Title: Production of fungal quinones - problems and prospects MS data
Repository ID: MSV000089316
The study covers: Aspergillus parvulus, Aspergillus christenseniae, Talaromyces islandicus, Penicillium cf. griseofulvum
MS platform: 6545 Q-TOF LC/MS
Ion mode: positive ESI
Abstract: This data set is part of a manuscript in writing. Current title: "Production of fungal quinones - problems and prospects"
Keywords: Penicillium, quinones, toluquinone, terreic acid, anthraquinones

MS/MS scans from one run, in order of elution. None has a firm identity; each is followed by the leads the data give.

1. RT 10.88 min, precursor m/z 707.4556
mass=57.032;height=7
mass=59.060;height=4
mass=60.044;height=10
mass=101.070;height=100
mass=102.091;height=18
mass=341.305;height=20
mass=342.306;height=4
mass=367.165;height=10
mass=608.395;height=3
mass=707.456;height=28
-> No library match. No formula scored well. Fragments with one fitting formula: 101.070 C4H9N2O+, 60.044 C2H6NO+, 57.032 C3H5O+.

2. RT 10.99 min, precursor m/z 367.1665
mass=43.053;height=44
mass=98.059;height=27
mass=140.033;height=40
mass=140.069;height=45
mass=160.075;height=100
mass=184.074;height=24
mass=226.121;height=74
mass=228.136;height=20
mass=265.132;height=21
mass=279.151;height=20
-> Ion formula probably C21H23N2O4+. (p = 0.61).
Peak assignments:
43.053 = C3H7+
98.059 = C5H8NO+
140.033 = C6H6NO3+
140.069 = C7H10NO2+
160.075 = C10H10NO+
184.074 = C12H10NO+
226.121 = C15H16NO+
265.132 = C17H17N2O+
Possible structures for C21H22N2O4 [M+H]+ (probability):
12% Speradine a, CC(=O)C1=C(O)C2C3C4C(=O)N(C)c5cccc(c54)CC3C(C)(C)N2C1=O
88% other

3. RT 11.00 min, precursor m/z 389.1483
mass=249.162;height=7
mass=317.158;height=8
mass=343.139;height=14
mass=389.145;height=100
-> Ion formula probably C21H22N2NaO4+. (p = 0.63).
Peak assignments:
249.162 = C19H21+
343.139 = C20H20N2NaO2+ loss of CH2O2
389.145 = precursor

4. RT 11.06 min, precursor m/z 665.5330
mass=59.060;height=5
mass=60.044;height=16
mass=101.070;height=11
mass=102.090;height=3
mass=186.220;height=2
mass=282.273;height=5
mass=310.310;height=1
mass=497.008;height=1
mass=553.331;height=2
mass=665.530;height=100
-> Tentatively the lipid HexCer 29:0;O3 (C35H69NO9, [M+NH4]+). (p = 0.61).
Peak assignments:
59.060 = C2H7N2+
60.044 = C2H6NO+
101.070 = C4H9N2O+
310.310 = C20H40NO+
665.530 = precursor

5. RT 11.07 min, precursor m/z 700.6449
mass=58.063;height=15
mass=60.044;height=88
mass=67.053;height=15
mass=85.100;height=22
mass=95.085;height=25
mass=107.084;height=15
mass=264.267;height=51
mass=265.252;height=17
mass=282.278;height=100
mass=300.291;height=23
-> Tentatively the lipid Cer 42:0;O5 (C42H85NO6, [M+H]+). (p = 0.76).
Peak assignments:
60.044 = C2H6NO+
67.053 = C5H7+
85.100 = C6H13+
95.085 = C7H11+
264.267 = C18H34N+
265.252 = C18H33O+
282.278 = C18H36NO+

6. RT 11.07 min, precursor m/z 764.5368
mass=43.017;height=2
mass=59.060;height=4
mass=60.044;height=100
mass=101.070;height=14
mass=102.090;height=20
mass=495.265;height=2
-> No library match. No formula scored well. Fragments with one fitting formula: 101.070 C4H9N2O+, 60.044 C2H6NO+.

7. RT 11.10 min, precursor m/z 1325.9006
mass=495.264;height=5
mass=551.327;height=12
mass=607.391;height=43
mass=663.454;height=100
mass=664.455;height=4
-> Ion formula C84H127O8P2+; adduct and structure open. This ion alone may not settle the call. Some main peaks are unassigned, so the spectrum may be mixed.

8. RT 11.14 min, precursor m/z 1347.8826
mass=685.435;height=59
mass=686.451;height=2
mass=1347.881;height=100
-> Ion formula probably C84H126NaO8P2+. This ion alone may not settle the call.

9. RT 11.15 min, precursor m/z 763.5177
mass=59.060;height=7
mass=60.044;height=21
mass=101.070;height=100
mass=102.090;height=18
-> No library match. No formula scored well. Fragments with one fitting formula: 101.070 C4H9N2O+, 60.044 C2H6NO+, 59.060 C2H7N2+.

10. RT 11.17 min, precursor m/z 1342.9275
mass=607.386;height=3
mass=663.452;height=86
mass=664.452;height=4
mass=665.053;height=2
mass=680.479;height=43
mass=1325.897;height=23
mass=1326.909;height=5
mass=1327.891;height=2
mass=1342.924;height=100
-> Ion formula C84H130NO8P2+; adduct and structure open. This ion alone may not settle the call. Some main peaks are unassigned, so the spectrum may be mixed.

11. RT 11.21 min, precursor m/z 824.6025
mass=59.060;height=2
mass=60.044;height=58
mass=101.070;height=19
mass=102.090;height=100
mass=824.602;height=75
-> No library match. No formula scored well. Fragments with one fitting formula: 101.070 C4H9N2O+, 60.044 C2H6NO+.

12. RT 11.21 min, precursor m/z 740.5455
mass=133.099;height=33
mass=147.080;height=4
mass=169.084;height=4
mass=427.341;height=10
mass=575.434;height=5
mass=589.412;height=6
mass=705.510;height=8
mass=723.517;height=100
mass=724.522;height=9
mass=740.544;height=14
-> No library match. Candidate ion formulas, none certain: C42H76N3NaO4P+ (82% of fragment height). Neutral losses: NH3 to 723.517.

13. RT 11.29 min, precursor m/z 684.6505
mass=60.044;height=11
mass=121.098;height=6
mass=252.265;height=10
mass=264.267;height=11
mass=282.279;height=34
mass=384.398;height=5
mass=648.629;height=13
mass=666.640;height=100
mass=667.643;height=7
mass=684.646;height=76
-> Tentatively the lipid Cer 42:0;O4 (C42H85NO5, [M+H]+). (p = 0.55).
Peak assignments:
60.044 = C2H6NO+
264.267 = C18H34N+
282.279 = C18H36NO+
648.629 = C42H82NO3+ loss of 2 H2O
666.640 = C42H84NO4+ loss of H2O
684.646 = precursor

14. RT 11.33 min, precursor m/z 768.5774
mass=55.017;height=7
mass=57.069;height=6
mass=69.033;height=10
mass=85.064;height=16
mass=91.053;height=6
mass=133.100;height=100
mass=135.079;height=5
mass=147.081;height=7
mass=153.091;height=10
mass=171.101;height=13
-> Likely formula C47H74O7 ([M+NH4]+, ion C47H78NO7+). (p = 0.77).
Peak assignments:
55.017 = C3H3O+
57.069 = C4H9+
69.033 = C4H5O+
85.064 = C5H9O+
133.100 = C10H13+
135.079 = C9H11O+
147.081 = C10H11O+
153.091 = C9H13O2+
171.101 = C9H15O3+
Possible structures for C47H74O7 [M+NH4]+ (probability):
8% CCCCCCCCCCCCCCCCCC(=O)OCC(O)C1OC(c2ccc(CCC)cc2)OC2C(CCC)OC(c3ccc(CCC)cc3)OC12 (in silico)
5% CCCCCCCCCCCCCCCCCC(=O)OC(CO)C1OC(c2ccc(CCC)cc2)OC2C(CCC)OC(c3ccc(CCC)cc3)OC12 (in silico)
87% other

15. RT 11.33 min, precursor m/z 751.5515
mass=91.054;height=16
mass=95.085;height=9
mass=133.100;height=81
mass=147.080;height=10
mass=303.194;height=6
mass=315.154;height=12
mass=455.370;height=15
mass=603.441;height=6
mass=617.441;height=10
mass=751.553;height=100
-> Ion formula probably C47H75O7+. This ion alone may not settle the call. (p = 0.76).
Peak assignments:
91.054 = C7H7+
95.085 = C7H11+
133.100 = C10H13+
147.080 = C10H11O+
303.194 = C19H27O3+
455.370 = C27H51O5+
603.441 = C40H59O4+
617.441 = C37H61O7+
751.553 = precursor

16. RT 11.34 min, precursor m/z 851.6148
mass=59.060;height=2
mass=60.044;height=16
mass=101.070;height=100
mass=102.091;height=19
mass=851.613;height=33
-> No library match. No formula scored well. Fragments with one fitting formula: 101.070 C4H9N2O+, 60.044 C2H6NO+.

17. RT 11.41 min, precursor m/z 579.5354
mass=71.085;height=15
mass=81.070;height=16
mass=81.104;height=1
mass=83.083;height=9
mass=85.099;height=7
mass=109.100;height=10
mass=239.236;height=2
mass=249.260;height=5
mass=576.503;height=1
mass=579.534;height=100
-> Ion formula probably C37H71O4+. (p = 0.71).
Peak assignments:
71.085 = C5H11+
81.070 = C6H9+
109.100 = C8H13+
239.236 = C16H31O+
579.534 = precursor

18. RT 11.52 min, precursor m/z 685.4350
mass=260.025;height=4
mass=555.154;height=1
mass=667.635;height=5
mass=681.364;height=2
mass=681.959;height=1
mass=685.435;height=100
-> Ion formula C42H63NaO4P+; adduct and structure open. This ion alone may not settle the call.

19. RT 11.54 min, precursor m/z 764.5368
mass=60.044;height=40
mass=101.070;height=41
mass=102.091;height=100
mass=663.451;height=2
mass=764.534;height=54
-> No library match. No formula scored well. Fragments with one fitting formula: 101.070 C4H9N2O+, 60.044 C2H6NO+.

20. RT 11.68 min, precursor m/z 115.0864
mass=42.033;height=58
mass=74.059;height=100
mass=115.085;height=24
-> Ion formula probably C5H11N2O+. This scan alone may not settle the call. (p = 0.67).
Peak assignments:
42.033 = C2H4N+ loss of C3H7NO
74.059 = C3H8NO+ loss of C2H3N
115.085 = precursor

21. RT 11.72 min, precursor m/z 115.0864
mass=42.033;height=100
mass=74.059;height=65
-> Ion formula probably C5H11N2O+. This scan alone may not settle the call. (p = 0.68).
Peak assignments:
42.033 = C2H4N+ loss of C3H7NO
74.059 = C3H8NO+ loss of C2H3N

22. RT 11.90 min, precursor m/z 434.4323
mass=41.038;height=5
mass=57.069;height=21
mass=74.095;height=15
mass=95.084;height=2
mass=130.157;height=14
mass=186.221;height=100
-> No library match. No formula scored well. Fragments with one fitting formula: 74.095 C4H12N+, 57.069 C4H9+, 41.038 C3H5+.

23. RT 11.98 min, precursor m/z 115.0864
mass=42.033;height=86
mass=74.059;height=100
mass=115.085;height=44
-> Ion formula probably C5H11N2O+. This scan alone may not settle the call. (p = 0.69).
Peak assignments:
42.033 = C2H4N+ loss of C3H7NO
74.059 = C3H8NO+ loss of C2H3N
115.085 = precursor

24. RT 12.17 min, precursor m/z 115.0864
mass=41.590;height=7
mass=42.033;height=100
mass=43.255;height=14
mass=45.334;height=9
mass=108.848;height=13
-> Ion formula probably C5H11N2O+. This scan alone may not settle the call. (p = 0.71).
Peak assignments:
42.033 = C2H4N+ loss of C3H7NO

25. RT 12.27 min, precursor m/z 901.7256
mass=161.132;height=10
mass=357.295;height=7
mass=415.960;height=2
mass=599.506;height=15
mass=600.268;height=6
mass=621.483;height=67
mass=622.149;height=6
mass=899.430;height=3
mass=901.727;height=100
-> Ion formula probably C57H98NaO6+.
Peak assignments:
161.132 = C12H17+
901.727 = precursor

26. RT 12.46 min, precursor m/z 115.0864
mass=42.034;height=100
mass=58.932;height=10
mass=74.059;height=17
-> Ion formula probably C5H11N2O+. (p = 0.52).
Peak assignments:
42.034 = C2H4N+ loss of C3H7NO

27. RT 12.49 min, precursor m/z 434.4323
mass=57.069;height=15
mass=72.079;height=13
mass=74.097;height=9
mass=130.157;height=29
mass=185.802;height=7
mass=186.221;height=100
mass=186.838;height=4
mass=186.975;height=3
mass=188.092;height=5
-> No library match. No formula scored well. Fragments with one fitting formula: 74.097 C4H12N+, 57.069 C4H9+.

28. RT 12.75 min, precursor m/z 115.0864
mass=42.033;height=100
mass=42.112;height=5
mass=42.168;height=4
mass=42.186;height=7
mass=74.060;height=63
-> Ion formula probably C5H11N2O+. This scan alone may not settle the call. (p = 0.85).
Peak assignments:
42.033 = C2H4N+ loss of C3H7NO
74.060 = C3H8NO+ loss of C2H3N

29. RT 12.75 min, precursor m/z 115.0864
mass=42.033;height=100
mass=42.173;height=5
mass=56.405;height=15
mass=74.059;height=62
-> Ion formula probably C5H11N2O+. This scan alone may not settle the call. (p = 0.85).
Peak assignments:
42.033 = C2H4N+ loss of C3H7NO
74.059 = C3H8NO+ loss of C2H3N

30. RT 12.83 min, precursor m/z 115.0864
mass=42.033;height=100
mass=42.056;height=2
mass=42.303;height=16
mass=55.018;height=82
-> Ion formula probably C5H11N2O+. This scan alone may not settle the call. (p = 0.89).
Peak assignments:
42.033 = C2H4N+ loss of C3H7NO
55.018 = C3H3O+ loss of C2H8N2
Possible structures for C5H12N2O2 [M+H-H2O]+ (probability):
11% Ornithine, NCCCC(N)C(=O)O
89% other

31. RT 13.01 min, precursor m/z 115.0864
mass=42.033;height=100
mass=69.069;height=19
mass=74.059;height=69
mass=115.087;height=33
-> Ion formula probably C5H11N2O+. This scan alone may not settle the call. (p = 0.86).
Peak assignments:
42.033 = C2H4N+ loss of C3H7NO
74.059 = C3H8NO+ loss of C2H3N
115.087 = precursor

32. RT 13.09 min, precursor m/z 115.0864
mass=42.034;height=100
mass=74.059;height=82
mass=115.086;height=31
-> Ion formula probably C5H11N2O+. This scan alone may not settle the call. (p = 0.89).
Peak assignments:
42.034 = C2H4N+ loss of C3H7NO
74.059 = C3H8NO+ loss of C2H3N
115.086 = precursor

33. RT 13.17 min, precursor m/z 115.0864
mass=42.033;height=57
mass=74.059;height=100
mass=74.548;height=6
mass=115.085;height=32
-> Ion formula probably C5H11N2O+. This scan alone may not settle the call. (p = 0.70).
Peak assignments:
42.033 = C2H4N+ loss of C3H7NO
74.059 = C3H8NO+ loss of C2H3N
115.085 = precursor

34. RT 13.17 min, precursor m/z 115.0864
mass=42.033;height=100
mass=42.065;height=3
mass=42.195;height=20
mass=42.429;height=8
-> Ion formula probably C5H11N2O+. This scan alone may not settle the call. (p = 0.69).
Peak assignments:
42.033 = C2H4N+ loss of C3H7NO
